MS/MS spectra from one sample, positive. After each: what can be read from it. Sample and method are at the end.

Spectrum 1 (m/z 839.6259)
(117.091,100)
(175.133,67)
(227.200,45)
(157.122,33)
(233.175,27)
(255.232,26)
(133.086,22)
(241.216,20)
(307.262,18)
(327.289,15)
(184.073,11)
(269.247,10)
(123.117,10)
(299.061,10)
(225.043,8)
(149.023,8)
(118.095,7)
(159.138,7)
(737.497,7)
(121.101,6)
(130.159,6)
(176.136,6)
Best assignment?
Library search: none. No confident formula. Small ions: 130.159 C8H20N+, 123.117 C9H15+, 121.101 C9H13+, 117.091 C6H13O2+. Retention 51.3 min.

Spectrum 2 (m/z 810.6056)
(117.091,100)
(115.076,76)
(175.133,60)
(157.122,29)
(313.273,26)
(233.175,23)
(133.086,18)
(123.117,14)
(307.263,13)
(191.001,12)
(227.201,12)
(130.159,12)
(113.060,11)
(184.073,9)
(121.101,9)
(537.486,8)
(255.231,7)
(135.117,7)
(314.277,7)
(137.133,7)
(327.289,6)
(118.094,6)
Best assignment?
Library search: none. No confident formula. Small ions: 137.133 C10H17+, 130.159 C8H20N+, 123.117 C9H15+, 121.101 C9H13+, 117.091 C6H13O2+, 115.076 C6H11O2+, 113.060 C6H9O2+. Retention 51.3 min.

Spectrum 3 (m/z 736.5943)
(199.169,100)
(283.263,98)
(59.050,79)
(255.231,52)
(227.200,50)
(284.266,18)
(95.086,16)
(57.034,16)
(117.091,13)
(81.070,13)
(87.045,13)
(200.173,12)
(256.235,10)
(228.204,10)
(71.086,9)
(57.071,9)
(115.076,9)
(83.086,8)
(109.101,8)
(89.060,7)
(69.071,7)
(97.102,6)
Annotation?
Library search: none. No confident formula. Small ions: 115.076 C6H11O2+, 109.101 C8H13+, 97.102 C7H13+, 95.086 C7H11+, 89.060 C4H9O2+, 87.045 C4H7O2+, 83.086 C6H11+, 81.070 C6H9+, 71.086 C5H11+, 69.071 C5H9+, 59.050 C3H7O+, 57.071 C4H9+, 57.034 C3H5O+. Retention 51.4 min.

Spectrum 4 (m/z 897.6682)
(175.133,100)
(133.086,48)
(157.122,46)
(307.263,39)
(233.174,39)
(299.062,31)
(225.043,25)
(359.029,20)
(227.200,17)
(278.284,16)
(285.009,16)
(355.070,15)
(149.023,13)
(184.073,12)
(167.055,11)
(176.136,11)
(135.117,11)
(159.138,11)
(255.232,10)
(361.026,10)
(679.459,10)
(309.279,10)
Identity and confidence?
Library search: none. No confident formula. Small ions: 135.117 C10H15+. Retention 51.4 min.

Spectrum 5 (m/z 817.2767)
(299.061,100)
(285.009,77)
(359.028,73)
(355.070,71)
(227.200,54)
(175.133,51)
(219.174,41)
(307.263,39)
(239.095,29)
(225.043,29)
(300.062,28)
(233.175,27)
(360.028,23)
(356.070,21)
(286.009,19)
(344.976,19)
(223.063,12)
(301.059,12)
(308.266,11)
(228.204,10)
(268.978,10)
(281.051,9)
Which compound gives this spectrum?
Likely siloxane background ion. Retention 51.5 min.

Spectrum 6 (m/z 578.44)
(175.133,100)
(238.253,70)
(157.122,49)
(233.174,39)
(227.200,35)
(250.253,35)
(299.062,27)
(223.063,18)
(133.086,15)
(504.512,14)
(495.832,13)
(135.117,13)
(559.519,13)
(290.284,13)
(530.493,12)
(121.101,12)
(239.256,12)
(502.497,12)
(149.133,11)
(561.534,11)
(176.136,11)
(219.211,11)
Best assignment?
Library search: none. No confident formula. Small ions: 149.133 C11H17+, 135.117 C10H15+, 121.101 C9H13+. Retention 51.5 min.

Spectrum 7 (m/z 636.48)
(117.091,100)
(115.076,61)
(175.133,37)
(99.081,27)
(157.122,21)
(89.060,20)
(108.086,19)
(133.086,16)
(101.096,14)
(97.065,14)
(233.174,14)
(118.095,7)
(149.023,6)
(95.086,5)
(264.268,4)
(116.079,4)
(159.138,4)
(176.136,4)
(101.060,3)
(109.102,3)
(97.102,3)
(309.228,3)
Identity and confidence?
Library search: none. No confident formula. Small ions: 115.076 C6H11O2+, 101.096 C6H13O+, 99.081 C6H11O+, 97.065 C6H9O+, 89.060 C4H9O2+. Often a marker: 89.060 (polyethylene glycol unit); isomers are possible. Retention 51.6 min.

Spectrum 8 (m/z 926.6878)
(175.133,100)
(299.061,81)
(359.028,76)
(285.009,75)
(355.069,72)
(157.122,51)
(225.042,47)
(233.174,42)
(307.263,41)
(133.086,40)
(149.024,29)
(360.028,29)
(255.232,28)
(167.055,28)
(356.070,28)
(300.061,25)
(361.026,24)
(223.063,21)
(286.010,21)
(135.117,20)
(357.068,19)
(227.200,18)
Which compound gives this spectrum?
Likely siloxane background ion. Retention 51.6 min.

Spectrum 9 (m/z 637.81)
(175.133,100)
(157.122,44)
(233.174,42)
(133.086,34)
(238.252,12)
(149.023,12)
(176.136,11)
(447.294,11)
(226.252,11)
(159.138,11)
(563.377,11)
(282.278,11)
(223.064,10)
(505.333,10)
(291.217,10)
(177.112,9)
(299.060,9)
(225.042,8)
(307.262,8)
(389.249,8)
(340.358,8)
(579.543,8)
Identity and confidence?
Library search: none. No confident formula. Retention 51.7 min.

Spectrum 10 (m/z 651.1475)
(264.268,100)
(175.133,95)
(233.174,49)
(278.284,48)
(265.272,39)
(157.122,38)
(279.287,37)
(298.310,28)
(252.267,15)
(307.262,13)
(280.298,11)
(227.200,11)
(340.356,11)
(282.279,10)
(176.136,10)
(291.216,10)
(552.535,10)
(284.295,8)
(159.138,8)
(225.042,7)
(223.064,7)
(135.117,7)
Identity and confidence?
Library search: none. No confident formula. Small ions: 135.117 C10H15+. Retention 51.7 min.

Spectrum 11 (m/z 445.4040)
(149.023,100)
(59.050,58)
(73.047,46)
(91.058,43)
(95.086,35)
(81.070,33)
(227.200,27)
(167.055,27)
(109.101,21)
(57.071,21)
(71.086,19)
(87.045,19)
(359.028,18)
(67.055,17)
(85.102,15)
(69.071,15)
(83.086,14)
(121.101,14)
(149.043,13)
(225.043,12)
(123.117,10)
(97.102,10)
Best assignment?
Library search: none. No confident formula. Small ions: 123.117 C9H15+, 121.101 C9H13+, 109.101 C8H13+, 97.102 C7H13+, 95.086 C7H11+, 87.045 C4H7O2+, 85.102 C6H13+, 83.086 C6H11+, 81.070 C6H9+, 71.086 C5H11+, 69.071 C5H9+, 67.055 C5H7+, 59.050 C3H7O+, 57.071 C4H9+. Retention 51.7 min.

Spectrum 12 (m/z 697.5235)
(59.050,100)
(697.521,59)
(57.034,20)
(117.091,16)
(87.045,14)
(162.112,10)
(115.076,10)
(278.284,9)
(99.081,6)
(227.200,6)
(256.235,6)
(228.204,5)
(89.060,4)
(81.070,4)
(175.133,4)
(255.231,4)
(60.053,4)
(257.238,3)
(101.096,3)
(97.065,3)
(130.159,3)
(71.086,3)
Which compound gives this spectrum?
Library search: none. No confident formula. Small ions: 117.091 C6H13O2+, 115.076 C6H11O2+, 99.081 C6H11O+, 87.045 C4H7O2+, 59.050 C3H7O+, 57.034 C3H5O+. Retention 51.7 min.

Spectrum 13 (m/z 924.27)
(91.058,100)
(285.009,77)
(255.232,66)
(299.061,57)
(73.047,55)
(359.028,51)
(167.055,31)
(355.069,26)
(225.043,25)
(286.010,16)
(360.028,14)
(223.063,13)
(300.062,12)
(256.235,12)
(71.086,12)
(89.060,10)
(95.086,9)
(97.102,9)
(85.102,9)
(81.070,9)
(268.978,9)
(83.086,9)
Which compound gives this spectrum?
Likely siloxane background ion. Retention 51.7 min.

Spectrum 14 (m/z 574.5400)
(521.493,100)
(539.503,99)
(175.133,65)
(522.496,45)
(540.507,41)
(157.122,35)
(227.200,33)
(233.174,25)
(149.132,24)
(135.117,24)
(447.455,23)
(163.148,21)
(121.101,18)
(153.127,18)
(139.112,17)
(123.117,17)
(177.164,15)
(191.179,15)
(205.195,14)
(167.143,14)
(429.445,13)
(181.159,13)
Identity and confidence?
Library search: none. No confident formula. Small ions: 149.132 C11H17+, 135.117 C10H15+, 123.117 C9H15+, 121.101 C9H13+. Retention 51.8 min.

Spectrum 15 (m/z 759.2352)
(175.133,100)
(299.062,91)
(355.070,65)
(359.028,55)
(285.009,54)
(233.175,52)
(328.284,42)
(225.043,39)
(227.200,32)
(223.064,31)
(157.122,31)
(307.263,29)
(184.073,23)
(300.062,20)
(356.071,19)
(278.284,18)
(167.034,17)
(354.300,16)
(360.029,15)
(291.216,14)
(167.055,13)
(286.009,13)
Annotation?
Likely siloxane background ion. Retention 51.8 min.

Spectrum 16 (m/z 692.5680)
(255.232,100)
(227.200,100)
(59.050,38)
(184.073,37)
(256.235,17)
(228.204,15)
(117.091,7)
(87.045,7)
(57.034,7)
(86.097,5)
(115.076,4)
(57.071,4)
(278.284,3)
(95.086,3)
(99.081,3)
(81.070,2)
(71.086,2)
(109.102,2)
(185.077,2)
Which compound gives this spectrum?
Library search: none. No confident formula. Small ions: 117.091 C6H13O2+, 87.045 C4H7O2+, 86.097 C5H12N+, 59.050 C3H7O+, 57.034 C3H5O+. Retention 51.8 min.

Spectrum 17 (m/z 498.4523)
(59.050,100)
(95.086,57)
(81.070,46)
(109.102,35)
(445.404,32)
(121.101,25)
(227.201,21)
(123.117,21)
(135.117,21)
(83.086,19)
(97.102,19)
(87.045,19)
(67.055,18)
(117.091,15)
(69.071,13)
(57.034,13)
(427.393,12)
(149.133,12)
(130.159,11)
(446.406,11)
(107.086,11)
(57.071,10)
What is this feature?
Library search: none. No confident formula. Small ions: 149.133 C11H17+, 135.117 C10H15+, 130.159 C8H20N+, 123.117 C9H15+, 121.101 C9H13+, 117.091 C6H13O2+, 109.102 C8H13+, 107.086 C8H11+, 97.102 C7H13+, 95.086 C7H11+, 87.045 C4H7O2+, 83.086 C6H11+, 81.070 C6H9+, 69.071 C5H9+, 67.055 C5H7+, 59.050 C3H7O+, 57.071 C4H9+, 57.034 C3H5O+. Retention 51.8 min.

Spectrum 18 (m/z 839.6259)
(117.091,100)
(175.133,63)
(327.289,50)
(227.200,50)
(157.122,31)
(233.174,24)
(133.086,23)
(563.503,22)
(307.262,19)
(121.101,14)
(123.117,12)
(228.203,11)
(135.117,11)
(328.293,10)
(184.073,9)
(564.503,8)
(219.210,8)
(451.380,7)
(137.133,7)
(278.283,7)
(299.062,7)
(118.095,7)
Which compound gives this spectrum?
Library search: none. No confident formula. Small ions: 137.133 C10H17+, 135.117 C10H15+, 123.117 C9H15+, 121.101 C9H13+, 117.091 C6H13O2+. Retention 51.8 min.

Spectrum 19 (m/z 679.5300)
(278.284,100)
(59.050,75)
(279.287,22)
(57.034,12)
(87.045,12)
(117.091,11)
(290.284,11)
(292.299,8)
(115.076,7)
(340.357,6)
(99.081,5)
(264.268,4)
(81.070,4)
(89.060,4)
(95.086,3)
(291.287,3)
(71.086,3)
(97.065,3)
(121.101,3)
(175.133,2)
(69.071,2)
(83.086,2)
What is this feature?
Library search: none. No confident formula. Small ions: 117.091 C6H13O2+, 115.076 C6H11O2+, 99.081 C6H11O+, 87.045 C4H7O2+, 59.050 C3H7O+, 57.034 C3H5O+. Retention 51.9 min.

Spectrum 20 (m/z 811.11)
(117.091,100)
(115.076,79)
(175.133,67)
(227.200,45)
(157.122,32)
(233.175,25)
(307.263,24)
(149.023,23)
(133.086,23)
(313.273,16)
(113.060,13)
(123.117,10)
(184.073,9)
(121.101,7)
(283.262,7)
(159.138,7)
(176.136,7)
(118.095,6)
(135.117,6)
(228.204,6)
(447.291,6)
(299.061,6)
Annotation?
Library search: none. No confident formula. Small ions: 135.117 C10H15+, 123.117 C9H15+, 121.101 C9H13+, 117.091 C6H13O2+, 115.076 C6H11O2+, 113.060 C6H9O2+. Retention 51.9 min.

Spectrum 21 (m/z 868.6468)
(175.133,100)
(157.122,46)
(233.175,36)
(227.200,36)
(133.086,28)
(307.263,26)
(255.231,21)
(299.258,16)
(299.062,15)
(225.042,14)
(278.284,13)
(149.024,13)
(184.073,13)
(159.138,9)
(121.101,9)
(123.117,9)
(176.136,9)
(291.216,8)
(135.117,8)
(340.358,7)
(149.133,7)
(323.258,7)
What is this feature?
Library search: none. No confident formula. Small ions: 149.133 C11H17+, 135.117 C10H15+, 123.117 C9H15+, 121.101 C9H13+. Retention 51.9 min.

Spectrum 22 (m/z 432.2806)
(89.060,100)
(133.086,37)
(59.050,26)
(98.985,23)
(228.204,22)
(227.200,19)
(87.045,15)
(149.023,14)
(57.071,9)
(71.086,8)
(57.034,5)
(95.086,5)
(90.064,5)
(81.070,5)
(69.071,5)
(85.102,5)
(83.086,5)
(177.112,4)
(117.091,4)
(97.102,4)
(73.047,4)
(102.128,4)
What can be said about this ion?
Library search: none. No confident formula. Small ions: 95.086 C7H11+, 89.060 C4H9O2+, 87.045 C4H7O2+, 81.070 C6H9+, 71.086 C5H11+, 59.050 C3H7O+, 57.071 C4H9+, 57.034 C3H5O+. Often a marker: 89.060 (polyethylene glycol unit); isomers are possible. Retention 51.9 min.

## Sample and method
Species: Theonella swinhoei
Instrument: Q Exactive
Preparation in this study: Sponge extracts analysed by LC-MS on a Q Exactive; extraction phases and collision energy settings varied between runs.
Project: Theonella swinhoei (white chemotype)
MassIVE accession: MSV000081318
